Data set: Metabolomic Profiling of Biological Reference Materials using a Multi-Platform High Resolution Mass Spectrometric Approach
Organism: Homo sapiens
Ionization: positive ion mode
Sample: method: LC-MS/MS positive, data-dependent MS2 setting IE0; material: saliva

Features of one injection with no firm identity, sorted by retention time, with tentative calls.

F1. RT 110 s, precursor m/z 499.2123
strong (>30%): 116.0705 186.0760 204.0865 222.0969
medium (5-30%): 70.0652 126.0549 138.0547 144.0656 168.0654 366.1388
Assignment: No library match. Tentative formulas, best first: C19H35N2O13+ (98% of fragment height). Top candidate: [M+H]+ of C19H34N2O13. If C19H35N2O13+: peaks explained: 366.1388 C14H24NO10+, 222.0969 C8H16NO6+, 204.0865 C8H14NO5+, 186.0760 C8H12NO4+, 168.0654 C8H10NO3+, 144.0656 C6H10NO3+, 138.0547 C7H8NO2+, 126.0549 C6H8NO2+, 116.0705 C5H10NO2+, 70.0652 C4H8N+.

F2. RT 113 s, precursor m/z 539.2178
strong (>30%): 126.0548 [C6H8NO2+] 190.0822 [C6H12N3O4+] 204.0864 [C8H14NO5+] 393.1610 [C14H25N4O9+]
medium (5-30%): 84.0446 [C4H6NO+] 101.0712 [C4H9N2O+] 173.0556 [C6H9N2O4+] 186.0764 [C8H12NO4+] 232.0918 [C8H14N3O5+] 273.1181
Assignment: Ion C20H35N4O13+, likely [M+H]+ of C20H34N4O13; structure open.
Possible structures for C20H34N4O13 [M+H]+ (probability): CC(=O)NC1C(NC(=O)CC(N)C(=O)O)OC(CO)C(OC2OC(CO)C(O)C(O)C2NC(C)=O)C1O (0.39); not listed (0.61)

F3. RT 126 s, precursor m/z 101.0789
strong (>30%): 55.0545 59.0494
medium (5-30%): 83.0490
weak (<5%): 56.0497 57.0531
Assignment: Ion formula probably C5H10NO+. What was isolated is the M+1 isotope of that ion.
